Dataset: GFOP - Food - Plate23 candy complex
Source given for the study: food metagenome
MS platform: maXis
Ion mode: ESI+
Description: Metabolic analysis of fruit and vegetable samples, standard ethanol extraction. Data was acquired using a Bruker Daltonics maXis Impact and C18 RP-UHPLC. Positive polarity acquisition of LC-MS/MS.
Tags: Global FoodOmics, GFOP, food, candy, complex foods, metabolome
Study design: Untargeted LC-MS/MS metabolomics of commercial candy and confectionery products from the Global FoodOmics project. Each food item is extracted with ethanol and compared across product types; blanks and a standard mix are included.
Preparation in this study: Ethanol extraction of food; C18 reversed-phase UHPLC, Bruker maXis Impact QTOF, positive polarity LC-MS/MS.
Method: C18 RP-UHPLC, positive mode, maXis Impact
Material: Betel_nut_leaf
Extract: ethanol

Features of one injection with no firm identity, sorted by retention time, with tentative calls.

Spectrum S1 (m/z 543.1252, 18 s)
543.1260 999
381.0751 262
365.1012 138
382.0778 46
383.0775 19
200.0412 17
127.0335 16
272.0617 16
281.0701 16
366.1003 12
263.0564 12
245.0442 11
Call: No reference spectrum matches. Formula candidates: C25H23N2O12+ (score 0.25, explains 95%).

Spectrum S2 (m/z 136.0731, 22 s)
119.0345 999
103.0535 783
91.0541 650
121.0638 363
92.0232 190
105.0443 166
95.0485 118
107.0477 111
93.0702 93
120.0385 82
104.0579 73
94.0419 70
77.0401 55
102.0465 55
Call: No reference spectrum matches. No formula scored well. Low-mass fragments fit 105.0443 C6H5N2+, 103.0535 C8H7+, 92.0232 C4H2N3+.

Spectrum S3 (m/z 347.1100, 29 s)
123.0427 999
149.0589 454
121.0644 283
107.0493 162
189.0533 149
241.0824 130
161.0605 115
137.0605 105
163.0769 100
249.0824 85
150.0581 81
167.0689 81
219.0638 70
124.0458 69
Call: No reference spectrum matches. No formula scored well. Low-mass fragments fit 107.0493 C7H7O+.

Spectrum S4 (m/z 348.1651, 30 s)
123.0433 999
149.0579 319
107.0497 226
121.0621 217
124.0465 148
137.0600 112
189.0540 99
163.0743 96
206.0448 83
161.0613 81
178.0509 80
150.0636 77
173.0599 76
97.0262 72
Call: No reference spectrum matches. No formula scored well. Low-mass fragments fit 137.0600 C8H9O2+, 107.0497 C7H7O+.

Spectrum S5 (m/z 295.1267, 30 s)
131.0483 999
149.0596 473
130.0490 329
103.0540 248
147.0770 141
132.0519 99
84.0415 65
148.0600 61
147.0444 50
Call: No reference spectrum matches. No formula scored well. Low-mass fragments fit 130.0490 C5H8NO3+, 103.0540 C8H7+.

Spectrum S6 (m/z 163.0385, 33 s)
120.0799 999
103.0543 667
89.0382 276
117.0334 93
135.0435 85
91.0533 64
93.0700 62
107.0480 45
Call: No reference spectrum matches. No formula scored well. Precursor loses C2H2O3 to 89.0382. Low-mass fragments fit 103.0543 C8H7+, 91.0533 C7H7+, 89.0382 C7H5+.

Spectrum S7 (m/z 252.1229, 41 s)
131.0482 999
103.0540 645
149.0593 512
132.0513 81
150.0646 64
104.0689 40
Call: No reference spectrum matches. Formula candidates: C13H18NO4+ (score 0.82, explains 74%). Low-mass fragments fit 103.0540 C8H7+.

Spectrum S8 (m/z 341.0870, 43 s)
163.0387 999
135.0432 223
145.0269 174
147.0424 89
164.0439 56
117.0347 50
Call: Likely formula C15H16O9 ([M+H]+, ion C15H17O9+).

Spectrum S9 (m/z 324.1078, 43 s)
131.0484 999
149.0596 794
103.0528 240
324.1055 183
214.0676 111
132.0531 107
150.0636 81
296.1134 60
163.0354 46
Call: Tentative composition C15H18NO7+.

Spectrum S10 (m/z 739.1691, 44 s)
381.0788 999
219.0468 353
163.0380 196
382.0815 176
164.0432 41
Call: Likely formula C15H18O10 ([2M+Na]+, ion C30H36NaO20+). This ion alone may not settle the call.

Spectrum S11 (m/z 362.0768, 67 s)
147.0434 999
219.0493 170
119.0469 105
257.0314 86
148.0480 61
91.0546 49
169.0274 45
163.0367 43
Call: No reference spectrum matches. No formula scored well.

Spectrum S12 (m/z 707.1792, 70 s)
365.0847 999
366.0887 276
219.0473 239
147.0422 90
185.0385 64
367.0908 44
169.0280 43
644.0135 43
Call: Tentative composition C30H36NaO18+.

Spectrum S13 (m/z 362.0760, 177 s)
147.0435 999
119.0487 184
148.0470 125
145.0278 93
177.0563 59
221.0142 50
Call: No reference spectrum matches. No formula scored well.

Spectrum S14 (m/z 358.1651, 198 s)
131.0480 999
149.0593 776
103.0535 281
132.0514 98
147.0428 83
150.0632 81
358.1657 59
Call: Tentative composition C20H24NO5+.

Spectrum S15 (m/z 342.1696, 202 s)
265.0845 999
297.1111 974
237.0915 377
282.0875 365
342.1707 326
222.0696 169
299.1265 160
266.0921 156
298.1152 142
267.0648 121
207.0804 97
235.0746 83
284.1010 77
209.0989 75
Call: Peaks explained: 297.1111 C18H17O4+, 265.0845 C17H13O3+, 237.0915 C16H13O2+. The ion is C20H24NO4+.
Chance of each structure for C20H23NO4 [M+H]+: Magnoflorine, COc1cc2c3c(c1[O-])-c1c(ccc(OC)c1O)CC3[N+](C)(C)CC2 0.30; something else 0.70

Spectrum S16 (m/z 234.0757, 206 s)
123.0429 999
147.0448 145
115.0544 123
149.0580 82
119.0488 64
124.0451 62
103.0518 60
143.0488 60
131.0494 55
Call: Tentative composition C12H12NO4+.

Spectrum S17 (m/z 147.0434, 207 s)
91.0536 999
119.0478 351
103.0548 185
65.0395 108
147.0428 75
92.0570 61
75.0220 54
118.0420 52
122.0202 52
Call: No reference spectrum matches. No formula scored well. Precursor loses CO to 119.0478. Low-mass fragments fit 91.0536 C7H7+. Possible markers: 91.0536 (benzyl or tropylium).

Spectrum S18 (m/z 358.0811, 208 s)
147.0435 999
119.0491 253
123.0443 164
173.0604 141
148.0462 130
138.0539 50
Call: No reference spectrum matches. No formula scored well. Low-mass fragments fit 123.0443 C7H7O2+.

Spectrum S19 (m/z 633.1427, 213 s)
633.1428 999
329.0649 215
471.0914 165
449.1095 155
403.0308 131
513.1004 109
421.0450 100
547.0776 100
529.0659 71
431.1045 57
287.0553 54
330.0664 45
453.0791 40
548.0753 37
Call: [M+Na]+ of C27H30O16; probably 2''-O-Galactopyranosylorientin, O=c1cc(-c2ccc(O)c(O)c2)oc2c(C3OC(CO)C(O)C(O)C3OC3OC(CO)C(O)C(O)C3O)c(O)cc(O)c12 or a near isomer.
Chance of each structure for C27H30O16 [M+Na]+: 2''-O-Galactopyranosylorientin, O=c1cc(-c2ccc(O)c(O)c2)oc2c(C3OC(CO)C(O)C(O)C3OC3OC(CO)C(O)C(O)C3O)c(O)cc(O)c12 0.15; Lutonarin, O=c1cc(-c2ccc(O)c(O)c2)oc2cc(OC3OC(CO)C(O)C(O)C3O)c(C3OC(CO)C(O)C(O)C3O)c(O)c12 0.04; something else 0.81

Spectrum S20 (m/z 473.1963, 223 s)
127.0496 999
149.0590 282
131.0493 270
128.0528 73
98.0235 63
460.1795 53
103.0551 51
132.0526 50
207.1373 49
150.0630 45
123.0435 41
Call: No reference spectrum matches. No formula scored well. Low-mass fragments fit 127.0496 C5H7N2O2+, 98.0235 C4H4NO2+.

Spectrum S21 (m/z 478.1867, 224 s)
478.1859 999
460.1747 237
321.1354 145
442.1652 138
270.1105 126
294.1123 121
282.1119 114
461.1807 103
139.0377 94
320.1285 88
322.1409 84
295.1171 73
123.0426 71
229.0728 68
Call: Likely formula C27H27NO7 ([M+H]+, ion C27H28NO7+).

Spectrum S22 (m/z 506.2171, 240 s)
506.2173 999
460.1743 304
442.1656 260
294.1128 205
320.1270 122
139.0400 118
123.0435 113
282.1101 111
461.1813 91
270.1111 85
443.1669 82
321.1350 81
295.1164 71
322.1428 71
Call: Tentative composition C29H32NO7+.

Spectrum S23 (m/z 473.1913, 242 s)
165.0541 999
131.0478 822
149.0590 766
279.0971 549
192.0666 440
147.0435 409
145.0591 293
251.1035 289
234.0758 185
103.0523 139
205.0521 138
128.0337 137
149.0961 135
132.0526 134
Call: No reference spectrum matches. No formula scored well. Low-mass fragments fit 149.0961 C10H13O+, 128.0337 C5H6NO3+.

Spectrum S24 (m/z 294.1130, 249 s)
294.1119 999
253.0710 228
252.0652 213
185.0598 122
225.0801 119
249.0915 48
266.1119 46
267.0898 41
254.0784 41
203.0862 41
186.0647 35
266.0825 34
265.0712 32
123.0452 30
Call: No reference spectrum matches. No formula scored well. Precursor loses C3H6 to 252.0652, CH3NO to 249.0915.

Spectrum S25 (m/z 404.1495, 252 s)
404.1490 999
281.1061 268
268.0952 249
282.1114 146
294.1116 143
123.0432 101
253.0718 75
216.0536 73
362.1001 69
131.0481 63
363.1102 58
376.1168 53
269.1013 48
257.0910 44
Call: Main product ions: 294.1116 C18H16NO3+, 282.1114 C17H16NO3+, 268.0952 C16H14NO3+. Likely formula C24H21NO5 ([M+H]+, ion C24H22NO5+).

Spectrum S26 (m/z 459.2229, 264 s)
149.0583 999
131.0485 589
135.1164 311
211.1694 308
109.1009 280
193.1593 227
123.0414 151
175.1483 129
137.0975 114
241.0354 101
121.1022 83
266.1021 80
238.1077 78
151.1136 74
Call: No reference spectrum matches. No formula scored well. Precursor loses C12H20O10 to 135.1164. Low-mass fragments fit 135.1164 C10H15+, 109.1009 C8H13+.

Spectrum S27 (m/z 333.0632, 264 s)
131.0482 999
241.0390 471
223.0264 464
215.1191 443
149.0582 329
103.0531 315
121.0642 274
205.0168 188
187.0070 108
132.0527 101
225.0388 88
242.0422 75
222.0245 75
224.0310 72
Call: Likely Sulfadimethoxine, COc1cc(NS(=O)(=O)c2ccc(N)cc2)nc(OC)n1 (C12H14N4O4S, [M+Na]+). This ion alone may not settle the call.

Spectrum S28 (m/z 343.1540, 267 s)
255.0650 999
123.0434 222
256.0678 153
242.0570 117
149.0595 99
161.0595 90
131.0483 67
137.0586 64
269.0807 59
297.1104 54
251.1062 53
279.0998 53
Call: Tentative composition C20H23O5+.

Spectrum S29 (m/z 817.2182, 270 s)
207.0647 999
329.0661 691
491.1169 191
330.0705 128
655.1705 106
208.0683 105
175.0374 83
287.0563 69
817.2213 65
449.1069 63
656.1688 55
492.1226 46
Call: [M+H]+ of C38H40O20; a weak lead is 7-O-(6-sinapoylglucosyl)isoorientin, COc1cc(C=CC(=O)OCC2OC(Oc3cc4oc(-c5ccc(O)c(O)c5)cc(=O)c4c(O)c3C3OC(CO)C(O)C(O)C3O)C(O)C(O)C2O)cc(OC)c1O or something close to it.
Chance of each structure for C38H40O20 [M+H]+: 7-O-(6-sinapoylglucosyl)isoorientin, COc1cc(C=CC(=O)OCC2OC(Oc3cc4oc(-c5ccc(O)c(O)c5)cc(=O)c4c(O)c3C3OC(CO)C(O)C(O)C3O)C(O)C(O)C2O)cc(OC)c1O 0.07; COc1cc(C=CC(=O)OCC2OC(OC3C(c4c(O)cc5oc(-c6ccc(O)c(O)c6)cc(=O)c5c4O)OC(CO)C(O)C3O)C(O)C(O)C2O)cc(OC)c1O (in silico) 0.05; something else 0.88
